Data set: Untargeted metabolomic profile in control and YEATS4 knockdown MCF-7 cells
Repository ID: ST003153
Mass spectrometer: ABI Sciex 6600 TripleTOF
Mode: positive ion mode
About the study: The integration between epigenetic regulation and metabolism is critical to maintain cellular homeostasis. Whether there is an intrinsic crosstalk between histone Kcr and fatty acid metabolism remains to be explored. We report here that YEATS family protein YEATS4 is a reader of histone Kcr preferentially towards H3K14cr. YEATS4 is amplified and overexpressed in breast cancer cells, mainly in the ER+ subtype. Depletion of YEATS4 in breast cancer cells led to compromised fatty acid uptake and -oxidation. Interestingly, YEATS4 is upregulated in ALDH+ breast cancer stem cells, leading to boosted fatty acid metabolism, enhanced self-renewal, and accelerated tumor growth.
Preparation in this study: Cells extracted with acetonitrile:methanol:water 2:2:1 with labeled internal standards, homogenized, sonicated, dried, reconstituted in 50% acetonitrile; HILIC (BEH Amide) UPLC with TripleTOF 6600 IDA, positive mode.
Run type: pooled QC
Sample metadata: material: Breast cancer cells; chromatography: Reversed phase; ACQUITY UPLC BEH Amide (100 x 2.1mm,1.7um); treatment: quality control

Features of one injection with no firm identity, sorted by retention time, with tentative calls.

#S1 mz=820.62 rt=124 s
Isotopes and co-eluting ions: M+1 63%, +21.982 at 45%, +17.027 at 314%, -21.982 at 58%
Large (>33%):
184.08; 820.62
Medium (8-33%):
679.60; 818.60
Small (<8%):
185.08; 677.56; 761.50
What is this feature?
Ion formula probably C48H87NO7P+. Confidence 0.76.

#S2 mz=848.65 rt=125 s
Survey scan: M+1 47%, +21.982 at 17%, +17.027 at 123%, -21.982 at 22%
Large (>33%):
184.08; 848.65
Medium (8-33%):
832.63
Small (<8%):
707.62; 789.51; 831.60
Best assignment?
A weak lead: PC O-42:6, C50H90NO7P, [M+H]+. Confidence 0.57.

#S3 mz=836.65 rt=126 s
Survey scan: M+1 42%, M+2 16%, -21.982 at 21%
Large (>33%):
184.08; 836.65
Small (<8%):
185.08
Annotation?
Ion formula probably C49H91NO7P+. This scan alone may not settle the call.

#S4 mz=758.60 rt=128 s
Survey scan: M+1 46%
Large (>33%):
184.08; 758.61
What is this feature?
Ion formula probably C43H85NO7P+. This ion alone may not settle the call.

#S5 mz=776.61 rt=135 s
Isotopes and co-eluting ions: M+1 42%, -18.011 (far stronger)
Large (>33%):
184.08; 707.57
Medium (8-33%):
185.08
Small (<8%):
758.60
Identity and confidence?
Ion formula probably C43H87NO8P+. This scan alone may not settle the call.

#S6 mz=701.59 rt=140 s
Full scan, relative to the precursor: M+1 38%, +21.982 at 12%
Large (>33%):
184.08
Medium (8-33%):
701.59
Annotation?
Ion formula probably C40H82N2O5P+. This ion alone may not settle the call.

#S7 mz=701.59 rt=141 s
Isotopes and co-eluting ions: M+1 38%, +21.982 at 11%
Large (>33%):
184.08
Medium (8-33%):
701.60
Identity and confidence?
Ion formula probably C40H82N2O5P+. This ion alone may not settle the call.

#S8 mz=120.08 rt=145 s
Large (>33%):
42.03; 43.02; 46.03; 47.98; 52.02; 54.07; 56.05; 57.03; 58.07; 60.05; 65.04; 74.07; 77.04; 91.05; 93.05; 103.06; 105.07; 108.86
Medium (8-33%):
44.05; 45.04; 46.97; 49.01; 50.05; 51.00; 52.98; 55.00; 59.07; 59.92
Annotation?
Ion formula probably C5H14NS+. This spectrum alone may not be enough to confirm it.

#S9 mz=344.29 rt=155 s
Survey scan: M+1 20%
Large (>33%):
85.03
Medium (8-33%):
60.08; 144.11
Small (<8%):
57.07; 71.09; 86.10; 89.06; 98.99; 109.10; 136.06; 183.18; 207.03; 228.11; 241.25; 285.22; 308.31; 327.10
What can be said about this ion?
Ion formula probably C23H38NO+. This spectrum alone may not be enough to confirm it.

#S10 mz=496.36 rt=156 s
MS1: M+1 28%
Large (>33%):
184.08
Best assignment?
Ion formula probably C28H50NO6+. This spectrum alone may not be enough to confirm it. Confidence 0.68.

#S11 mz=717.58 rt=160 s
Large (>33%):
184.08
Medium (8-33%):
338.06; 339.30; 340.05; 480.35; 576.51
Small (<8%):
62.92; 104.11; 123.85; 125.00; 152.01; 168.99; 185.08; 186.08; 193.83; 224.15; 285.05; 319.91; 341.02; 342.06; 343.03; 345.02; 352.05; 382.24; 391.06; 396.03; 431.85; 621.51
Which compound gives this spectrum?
Ion formula probably C40H82N2O6P+. This scan alone may not settle the call.

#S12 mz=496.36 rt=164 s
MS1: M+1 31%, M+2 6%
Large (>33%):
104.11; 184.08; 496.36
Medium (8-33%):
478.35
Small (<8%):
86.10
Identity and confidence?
Ion formula probably C28H50NO6+. This spectrum alone may not be enough to confirm it. Confidence 0.80.

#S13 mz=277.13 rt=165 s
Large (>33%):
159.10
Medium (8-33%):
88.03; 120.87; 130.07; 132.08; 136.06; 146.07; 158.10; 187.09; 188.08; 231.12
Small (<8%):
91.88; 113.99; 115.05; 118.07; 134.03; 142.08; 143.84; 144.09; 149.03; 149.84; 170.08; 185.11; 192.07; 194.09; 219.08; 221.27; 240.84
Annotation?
Ion formula probably C13H17N4O3+. This scan alone may not settle the call.

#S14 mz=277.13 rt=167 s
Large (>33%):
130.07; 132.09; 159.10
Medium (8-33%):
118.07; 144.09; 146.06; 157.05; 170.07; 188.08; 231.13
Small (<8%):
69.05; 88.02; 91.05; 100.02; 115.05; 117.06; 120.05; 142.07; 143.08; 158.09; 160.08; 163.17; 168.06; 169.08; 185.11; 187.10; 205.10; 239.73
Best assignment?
Ion formula probably C13H17N4O3+. This scan alone may not settle the call.

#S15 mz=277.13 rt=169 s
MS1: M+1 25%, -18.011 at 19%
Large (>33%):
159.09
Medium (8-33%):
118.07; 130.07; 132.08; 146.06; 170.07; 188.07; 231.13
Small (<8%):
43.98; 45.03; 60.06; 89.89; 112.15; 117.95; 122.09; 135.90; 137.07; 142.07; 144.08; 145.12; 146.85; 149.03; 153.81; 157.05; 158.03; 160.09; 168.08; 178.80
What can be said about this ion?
Ion formula probably C13H17N4O3+. This scan alone may not settle the call.

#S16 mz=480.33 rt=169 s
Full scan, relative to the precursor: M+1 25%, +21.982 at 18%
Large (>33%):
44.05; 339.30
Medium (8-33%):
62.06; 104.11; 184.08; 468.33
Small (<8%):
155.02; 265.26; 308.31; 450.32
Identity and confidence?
Ion formula probably C27H46NO6+. This spectrum alone may not be enough to confirm it. Confidence 0.58.

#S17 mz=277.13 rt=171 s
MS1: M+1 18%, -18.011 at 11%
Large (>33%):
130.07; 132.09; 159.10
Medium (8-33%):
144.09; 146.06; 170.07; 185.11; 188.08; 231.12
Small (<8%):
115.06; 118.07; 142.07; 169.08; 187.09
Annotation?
Ion formula probably C13H17N4O3+. This scan alone may not settle the call.

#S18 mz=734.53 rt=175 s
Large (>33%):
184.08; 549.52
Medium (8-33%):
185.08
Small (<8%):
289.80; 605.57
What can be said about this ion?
A weak lead: PS O-33:1, C39H76NO9P, [M+H]+. Confidence 0.51.

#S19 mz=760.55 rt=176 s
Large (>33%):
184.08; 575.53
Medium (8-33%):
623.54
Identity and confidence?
Ion C41H79NO9P+, likely [M+H]+ of C41H78NO9P; structure open. Class: Glycerophospholipids. Confidence 0.82.
